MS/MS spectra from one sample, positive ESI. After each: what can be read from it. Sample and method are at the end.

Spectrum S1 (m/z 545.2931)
strong (>30%): 70.066 [C4H8N+] 86.097 [C5H12N+]
medium (5-30%): 72.081 [C4H10N+] 84.044 [C4H6NO+] 84.081 [C5H10N+] 101.071 [C4H9N2O+] 102.055 [C4H8NO2+] 129.102 136.077 [C8H10NO+] 140.068 147.077 [C5H11N2O3+] 147.113 [C6H15N2O2+] 183.151 199.110 201.087 [C8H13N2O4+] 203.103 [C8H15N2O4+] 217.119 [C9H17N2O4+] 244.131
ID: Tentative composition C23H41N6O9+. This ion alone may not settle the call. (p = 0.59). Observed at 1.3 min.

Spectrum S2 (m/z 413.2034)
strong (>30%): 70.066 [C4H8N+] 86.097 [C5H12N+] 229.155 [C11H21N2O3+]
medium (5-30%): 72.081 [C4H10N+] 84.081 [C5H10N+] 87.055 [C3H7N2O+] 110.071 [C5H8N3+] 116.071 [C5H10NO2+] 129.102 157.134 [C8H17N2O+] 173.093 [C7H13N2O3+] 185.129 [C9H17N2O2+] 196.061 [C9H10NO4+] 203.103 [C8H15N2O4+] 213.087 [C9H13N2O4+] 215.139 [C10H19N2O3+] 230.114 [C9H16N3O4+] 413.199
ID: Tentative composition C18H29N4O7+. This ion alone may not settle the call. (p = 0.62). Observed at 1.3 min.

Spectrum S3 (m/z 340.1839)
strong (>30%): 70.066 [C4H8N+] 84.081 [C5H10N+] 86.097 [C5H12N+] 110.072 [C5H8N3+] 241.080 [C8H14N2NaO5+ (loss of C6H13N)] 241.116 [C9H18N2NaO4+ (loss of C5H9NO)] 340.186 [C14H27N3NaO5+ precursor]
medium (5-30%): 72.081 [C4H10N+] 84.045 [C4H6NO+] 120.081 [C8H10N+] 128.032 [C3H7NNaO3+] 129.102 132.102 [C6H14NO2+] 142.048 [C4H9NNaO3+] 156.077 [C6H10N3O2+] 181.097 [C9H13N2O2+] 226.081 227.065 [C7H12N2NaO5+]
ID: Ion C14H27N3NaO5+, likely [M+Na]+ of C14H27N3O5; structure open. This ion alone may not settle the call. (p = 0.90). Observed at 1.3 min.

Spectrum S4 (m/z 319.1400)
strong (>30%): 70.066 [C4H8N+] 72.081 [C4H10N+] 74.060 [C3H8NO+] 86.097 [C5H12N+] 110.072 [C5H8N3+] 120.081 [C8H10N+] 173.129 216.115
medium (5-30%): 84.045 [C4H6NO+] 84.081 [C5H10N+] 102.055 [C4H8NO2+] 128.107 [C7H14NO+] 132.081 [C9H10N+] 141.102 [C7H13N2O+] 156.077 [C6H10N3O2+] 171.077 [C7H11N2O3+] 187.087 [C11H11N2O+] 201.124
ID: [M+H]+ of C15H18N4O4; a weak lead is NCC(=O)NC(Cc1c[nH]c2ccccc12)C(=O)NCC(=O)O or something close to it. (p = 0.55). Observed at 1.3 min.
Structure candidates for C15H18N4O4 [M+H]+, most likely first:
NCC(=O)NC(Cc1c[nH]c2ccccc12)C(=O)NCC(=O)O: 0.55
other: 0.45

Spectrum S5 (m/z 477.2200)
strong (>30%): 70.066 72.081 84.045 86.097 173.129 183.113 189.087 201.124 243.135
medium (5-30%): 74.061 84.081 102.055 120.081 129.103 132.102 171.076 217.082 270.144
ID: Low-mass fragments fit 173.129 C8H17N2O2+, 171.076 C7H11N2O3+, 132.102 C6H14NO2+, 120.081 C8H10N+, 102.055 C4H8NO2+, 86.097 C5H12N+, 84.081 C5H10N+, 84.045 C4H6NO+, 74.061 C3H8NO+, 72.081 C4H10N+, 70.066 C4H8N+. Tentative formulas, best first: C19H33N4O10+ (score 0.10, explains 100%). Observed at 1.4 min.

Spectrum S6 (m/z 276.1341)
strong (>30%): 120.081 [C8H10N+] 188.071 [C11H10NO2+ (loss of C3H8N2O)] 205.097 [C11H13N2O2+ (loss of C3H5NO)]
medium (5-30%): 70.065 [C4H8N+] 72.081 [C4H10N+] 84.044 [C4H6NO+] 84.081 [C5H10N+] 86.097 [C5H12N+] 129.102 136.076 [C8H10NO+] 146.060 [C9H8NO+] 159.092 [C10H11N2+] 166.087 [C9H12NO2+] 231.113 [C13H15N2O2+ (loss of CH3NO)] 258.144 276.135 [C14H18N3O3+ precursor]
weak (<5%): 99.056 [C4H7N2O+] 110.072 [C5H8N3+]
ID: [M+H]+ of C14H17N3O3; a weak lead is Alanyl-tryptophan, CC(N)C(=O)NC(Cc1c[nH]c2ccccc12)C(=O)O or something close to it. This scan alone may not settle the call. (p = 0.60). Observed at 1.5 min.
Structure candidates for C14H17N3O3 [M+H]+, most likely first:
Alanyl-tryptophan, CC(N)C(=O)NC(Cc1c[nH]c2ccccc12)C(=O)O: 0.60
other: 0.40

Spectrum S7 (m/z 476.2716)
strong (>30%): 72.081 [C4H10N+] 86.097 [C5H12N+] 173.129 [C8H17N2O2+] 183.113 [C9H15N2O2+] 201.123 [C9H17N2O3+] 270.146 [C12H20N3O4+]
medium (5-30%): 70.066 [C4H8N+] 74.060 [C3H8NO+] 84.081 [C5H10N+] 128.107 [C7H14NO+] 129.103 155.118 [C8H15N2O+] 171.077 [C7H11N2O3+] 189.087 [C7H13N2O4+] 189.124 [C8H17N2O3+] 243.135 [C11H19N2O4+] 252.135 [C12H18N3O3+] 276.156 [C11H22N3O5+]
ID: Tentative composition C20H38N5O8+. (p = 0.58). Observed at 1.3 min.

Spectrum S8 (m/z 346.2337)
strong (>30%): 72.081 [C4H10N+] 86.097 [C5H12N+] 229.119 [C10H17N2O4+]
medium (5-30%): 70.066 [C4H8N+] 84.045 [C4H6NO+] 84.081 [C5H10N+] 102.055 [C4H8NO2+] 110.072 [C5H8N3+] 118.086 [C5H12NO2+] 120.081 [C8H10N+] 129.103 130.086 [C6H12NO2+] 143.118 [C7H15N2O+] 147.113 [C6H15N2O2+] 169.134 [C9H17N2O+] 183.113 [C9H15N2O2+] 199.181 [C11H23N2O+] 201.124 [C9H17N2O3+]
ID: [M+H]+ of C16H31N3O5; a weak lead is Leu-Thr-Ile, CCC(C)C(NC(=O)C(NC(=O)C(N)CC(C)C)C(C)O)C(=O)O or something close to it. Class: Polypeptides. (p = 0.51). Observed at 1.3 min.

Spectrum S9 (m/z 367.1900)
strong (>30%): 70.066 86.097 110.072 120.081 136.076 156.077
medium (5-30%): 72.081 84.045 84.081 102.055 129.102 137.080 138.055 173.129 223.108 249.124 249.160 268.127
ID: Low-mass fragments fit 173.129 C8H17N2O2+, 156.077 C6H10N3O2+, 136.076 C8H10NO+, 120.081 C8H10N+, 110.072 C5H8N3+, 102.055 C4H8NO2+, 86.097 C5H12N+, 84.081 C5H10N+, 84.045 C4H6NO+, 72.081 C4H10N+, 70.066 C4H8N+. Observed at 1.4 min.

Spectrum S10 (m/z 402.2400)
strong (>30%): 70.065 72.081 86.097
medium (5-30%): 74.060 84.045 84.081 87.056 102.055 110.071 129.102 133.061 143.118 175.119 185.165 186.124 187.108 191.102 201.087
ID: Low-mass fragments fit 143.118 C7H15N2O+, 110.071 C5H8N3+, 102.055 C4H8NO2+, 87.056 C3H7N2O+, 86.097 C5H12N+, 84.081 C5H10N+, 84.045 C4H6NO+, 74.060 C3H8NO+, 72.081 C4H10N+, 70.065 C4H8N+. Observed at 1.4 min.

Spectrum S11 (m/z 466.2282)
strong (>30%): 70.066 [C4H8N+] 86.097 [C5H12N+] 120.081 [C8H10N+] 136.076 [C8H10NO+] 466.227 [C19H33N5NaO7+ precursor]
medium (5-30%): 72.081 [C4H10N+] 74.061 [C3H8NO+] 84.045 [C4H6NO+] 84.081 [C5H10N+] 110.071 [C5H8N3+] 143.118 [C7H15N2O+] 155.043 [C4H8N2NaO3+] 156.077 [C6H10N3O2+] 325.149 [C12H22N4NaO5+] 338.206 [C15H29N3NaO4+] 367.160 [C14H24N4NaO6+ (loss of C5H9NO)] 369.177 [C16H25N4O6+ (loss of C3H8NNaO)] 422.200 [C17H29N5NaO6+ (loss of C2H4O)]
ID: Ion C19H33N5NaO7+, likely [M+Na]+ of C19H33N5O7; structure open. This ion alone may not settle the call. (p = 0.86). Observed at 1.3 min.

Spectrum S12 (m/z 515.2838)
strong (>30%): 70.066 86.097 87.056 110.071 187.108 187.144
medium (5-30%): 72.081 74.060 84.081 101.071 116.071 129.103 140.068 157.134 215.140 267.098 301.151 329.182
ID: Low-mass fragments fit 157.134 C8H17N2O+, 116.071 C5H10NO2+, 110.071 C5H8N3+, 101.071 C4H9N2O+, 87.056 C3H7N2O+, 86.097 C5H12N+, 84.081 C5H10N+, 74.060 C3H8NO+, 72.081 C4H10N+, 70.066 C4H8N+. Observed at 1.2 min.

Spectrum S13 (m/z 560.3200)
strong (>30%): 70.066 [C4H8N+] 86.097 [C5H12N+] 110.071 [C5H8N3+] 213.124 [C10H17N2O3+] 310.176 [C15H24N3O4+]
medium (5-30%): 72.081 [C4H10N+] 84.081 [C5H10N+] 98.060 [C5H8NO+] 102.055 [C4H8NO2+] 116.071 [C5H10NO2+] 126.055 [C6H8NO2+] 129.102 195.113 [C10H15N2O2+] 251.151 [C12H19N4O2+] 311.179
weak (<5%): 84.045 [C4H6NO+] 201.124 [C9H17N2O3+] 223.157
ID: Ion C27H42N7O6+, likely [M+H]+ of C27H41N7O6; structure open. (p = 0.80). Observed at 1.3 min.

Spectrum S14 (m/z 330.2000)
strong (>30%): 70.066 [C4H8N+] 86.097 [C5H12N+] 120.081 [C8H10N+] 229.155 [C11H21N2O3+]
medium (5-30%): 72.081 [C4H10N+] 74.060 [C3H8NO+] 84.044 [C4H6NO+] 84.081 [C5H10N+] 102.055 [C4H8NO2+] 110.072 [C5H8N3+] 129.103 171.113 [C8H15N2O2+] 177.103 [C10H13N2O+] 187.108 [C8H15N2O3+] 199.108 [C9H15N2O3+] 217.119 [C9H17N2O4+] 330.202 [C15H28N3O5+ precursor]
weak (<5%): 130.087 [C6H12NO2+]
ID: Ion C15H28N3O5+, likely [M+H]+ of C15H27N3O5; structure open. (p = 0.70). Observed at 1.4 min.

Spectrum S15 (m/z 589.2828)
strong (>30%): 86.097 [C5H12N+] 101.071 [C4H9N2O+] 102.055 [C4H8NO2+] 129.066 [C5H9N2O2+] 201.088 [C8H13N2O4+] 258.109 [C10H16N3O5+] 329.146 [C13H21N4O6+]
medium (5-30%): 70.066 [C4H8N+] 84.045 [C4H6NO+] 148.061 [C5H10NO4+] 155.082 [C7H11N2O2+] 157.134 [C8H17N2O+] 169.134 [C9H17N2O+] 185.129 [C9H17N2O2+] 197.128 [C10H17N2O2+] 261.145 [C11H21N2O5+] 414.235 442.230
ID: Ion C24H41N6O11+, likely [M+H]+ of C24H40N6O11; structure open. Class: Carboxylic acids and derivatives. (p = 0.90). Observed at 1.4 min.

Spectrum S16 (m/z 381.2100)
strong (>30%): 70.066 [C4H8N+] 72.081 [C4H10N+] 86.097 [C5H12N+] 110.071 [C5H8N3+] 120.081 [C8H10N+] 381.211 [C16H30N4NaO5+ precursor]
medium (5-30%): 60.045 [C2H6NO+] 74.060 [C3H8NO+] 84.045 [C4H6NO+] 84.081 [C5H10N+] 129.102 136.076 [C8H10NO+] 156.077 [C6H10N3O2+] 171.076 [C7H11N2O3+] 189.087 [C7H13N2O4+] 217.082 [C8H13N2O5+] 219.151 249.099
ID: Tentative composition C16H30N4NaO5+. This ion alone may not settle the call. (p = 0.64). Observed at 1.3 min.

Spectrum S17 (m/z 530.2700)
strong (>30%): 70.066 [C4H8N+] 72.081 [C4H10N+] 86.097 [C5H12N+] 225.121 [C9H18N2NaO3+] 322.174 441.224 530.273 [C23H37N7NaO6+ precursor]
medium (5-30%): 84.081 [C5H10N+] 101.071 [C4H9N2O+] 110.072 [C5H8N3+] 129.102 138.053 143.118 [C7H15N2O+] 173.092 [C7H13N2O3+] 215.138 [C8H20N2NaO3+] 318.129 [C11H17N7NaO3+] 413.230 [C21H29N6O3+] 459.234
ID: Ion C23H37N7NaO6+, likely [M+Na]+ of C23H37N7O6; structure open. (p = 0.77). Observed at 1.4 min.
Structure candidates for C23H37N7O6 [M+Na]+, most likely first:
CC(C)CC(NC(=O)C(C)N)C(=O)N1CCCC1C(=O)NC(Cc1c[nH]cn1)C(=O)NC(C)C(=O)O: 0.07
CCC(C)C(N)C(=O)NC(C)C(=O)N1CCCC1C(=O)NC(Cc1cnc[nH]1)C(=O)NC(C)C(=O)O (in silico): 0.04
CCC(C)C(NC(=O)C1CCCN1C(=O)C(C)NC(=O)C(N)Cc1cnc[nH]1)C(=O)NC(C)C(=O)O (in silico): 0.03
other: 0.86

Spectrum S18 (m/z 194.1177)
strong (>30%): 135.044 [C8H7O2+ (loss of C3H9N)] 194.118 [C11H16NO2+ precursor]
medium (5-30%): 58.066 [C3H8N+] 188.924
weak (<5%): 60.045 107.049 [C7H7O+ (loss of C4H9NO)] 136.048
ID: [M]+ of C11H16NO2; best candidate, uncertain: (4-carboxyphenyl)methyl-trimethylazanium, C[N+](C)(C)Cc1ccc(C(=O)O)cc1. (p = 0.57). Observed at 1.4 min.
Structure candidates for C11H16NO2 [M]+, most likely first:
(4-carboxyphenyl)methyl-trimethylazanium, C[N+](C)(C)Cc1ccc(C(=O)O)cc1: 0.57
(3-carboxyphenyl)methyl-trimethylazanium, C[N+](C)(C)Cc1cccc(C(=O)O)c1: 0.06
other: 0.37

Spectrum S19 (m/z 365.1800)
strong (>30%): 70.066 [C4H8N+] 72.081 [C4H10N+] 86.097 [C5H12N+] 110.072 [C5H8N3+] 120.081 [C8H10N+] 136.076 [C8H10NO+] 365.180 [C15H26N4NaO5+ precursor]
medium (5-30%): 74.060 [C3H8NO+] 84.045 [C4H6NO+] 84.081 [C5H10N+] 102.055 [C4H8NO2+] 129.102 143.118 [C7H15N2O+] 155.043 [C4H8N2NaO3+] 249.124 [C13H17N2O3+] 249.160 [C14H21N2O2+] 252.096 [C9H15N3NaO4+] 268.129
ID: Ion C15H26N4NaO5+, likely [M+Na]+ of C15H26N4O5; structure open. This ion alone may not settle the call. (p = 0.86). Observed at 1.4 min.

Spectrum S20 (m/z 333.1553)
strong (>30%): 70.066 [C4H8N+] 86.097 [C5H12N+] 187.087 [C11H11N2O+]
medium (5-30%): 72.081 [C4H10N+] 84.045 [C4H6NO+] 84.081 [C5H10N+] 99.056 [C4H7N2O+] 102.055 [C4H8NO2+] 120.081 [C8H10N+] 128.070 [C6H10NO2+] 129.103 132.081 [C9H10N+] 159.093 [C10H11N2+] 170.060 [C11H8NO+] 173.093 [C7H13N2O3+] 185.165 199.181 230.130 [C13H16N3O+]
ID: Likely CC(N)C(=O)NC(Cc1c[nH]c2ccccc12)C(=O)NCC(=O)O or a close isomer (C16H20N4O4, [M+H]+). (p = 0.73). Observed at 1.4 min.
Structure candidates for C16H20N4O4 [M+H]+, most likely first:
CC(N)C(=O)NC(Cc1c[nH]c2ccccc12)C(=O)NCC(=O)O: 0.73
other: 0.27

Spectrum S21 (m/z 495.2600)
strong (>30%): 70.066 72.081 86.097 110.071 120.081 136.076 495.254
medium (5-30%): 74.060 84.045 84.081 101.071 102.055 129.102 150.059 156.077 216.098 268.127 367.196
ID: Low-mass fragments fit 156.077 C6H10N3O2+, 136.076 C8H10NO+, 120.081 C8H10N+, 110.071 C5H8N3+, 102.055 C4H8NO2+, 101.071 C4H9N2O+, 86.097 C5H12N+, 84.081 C5H10N+, 84.045 C4H6NO+, 74.060 C3H8NO+, 72.081 C4H10N+, 70.066 C4H8N+. Observed at 1.3 min.

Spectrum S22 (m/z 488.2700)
strong (>30%): 70.066 [C4H8N+] 72.081 [C4H10N+] 86.097 [C5H12N+] 147.077 [C5H11N2O3+]
medium (5-30%): 84.045 [C4H6NO+] 84.081 [C5H10N+] 101.071 [C4H9N2O+] 110.072 [C5H8N3+] 129.102 130.050 [C5H8NO3+] 183.113 [C9H15N2O2+] 187.108 [C8H15N2O3+] 201.123 [C9H17N2O3+] 215.139 [C10H19N2O3+] 228.134 [C10H18N3O3+] 229.119 [C10H17N2O4+] 243.134 [C11H19N2O4+] 260.162 [C11H22N3O4+]
ID: Tentative composition C21H38N5O8+. (p = 0.68). Observed at 1.4 min.

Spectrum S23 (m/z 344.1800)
strong (>30%): 70.066 [C4H8N+] 86.097 [C5H12N+]
medium (5-30%): 72.081 [C4H10N+] 84.081 [C5H10N+] 110.071 [C5H8N3+] 129.102 132.102 [C6H14NO2+] 156.077 [C6H10N3O2+] 185.092 [C8H13N2O3+] 213.087 [C9H13N2O4+] 229.156 [C11H21N2O3+]
weak (<5%): 74.060 [C3H8NO+] 130.086 [C6H12NO2+] 136.076 [C8H10NO+] 199.181 215.140 [C10H19N2O3+] 247.130 344.183 [C15H26N3O6+ precursor]
ID: [M+H]+ of C15H25N3O6; a weak lead is Asp-Pro-Ile, CCC(C)C(NC(=O)C1CCCN1C(=O)C(N)CC(=O)O)C(=O)O or something close to it. (p = 0.52). Observed at 1.5 min.
Structure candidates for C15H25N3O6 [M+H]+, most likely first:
Asp-Pro-Ile, CCC(C)C(NC(=O)C1CCCN1C(=O)C(N)CC(=O)O)C(=O)O: 0.24
Asp-Pro-Leu, CC(C)CC(NC(=O)C1CCCN1C(=O)C(N)CC(=O)O)C(=O)O: 0.16
other: 0.60

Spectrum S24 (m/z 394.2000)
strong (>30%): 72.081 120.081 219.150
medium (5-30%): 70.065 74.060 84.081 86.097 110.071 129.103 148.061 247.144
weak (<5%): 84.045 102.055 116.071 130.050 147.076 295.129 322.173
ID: Low-mass fragments fit 148.061 C5H10NO4+, 120.081 C8H10N+, 110.071 C5H8N3+, 86.097 C5H12N+, 84.081 C5H10N+, 74.060 C3H8NO+, 72.081 C4H10N+, 70.065 C4H8N+. Observed at 1.4 min.

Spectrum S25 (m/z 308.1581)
strong (>30%): 70.066 [C4H8N+] 72.081 [C4H10N+] 84.081 [C5H10N+] 86.097 [C5H12N+] 110.071 [C5H8N3+] 129.102 195.074 [C7H12N2NaO3+] 308.159 [C13H23N3NaO4+ precursor]
medium (5-30%): 77.025 84.045 [C4H6NO+] 115.087 [C5H11N2O+] 120.081 [C8H10N+] 130.066 [C9H8N+] 136.076 [C8H10NO+] 138.053 [C5H9NNaO2+] 166.086 [C9H12NO2+] 211.105 [C8H16N2NaO3+ (loss of C5H7NO)] 212.828
ID: Ion C13H23N3NaO4+, likely [M+Na]+ of C13H23N3O4; structure open. (p = 0.89). Observed at 1.4 min.

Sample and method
Organism or sample type: Mus musculus
Acquired on: Q Exactive
Material: jejunum
Method: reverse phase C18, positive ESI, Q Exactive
Extract: methanol-water (1:1)
Project: ABX 3D Mouse Plates 1-16
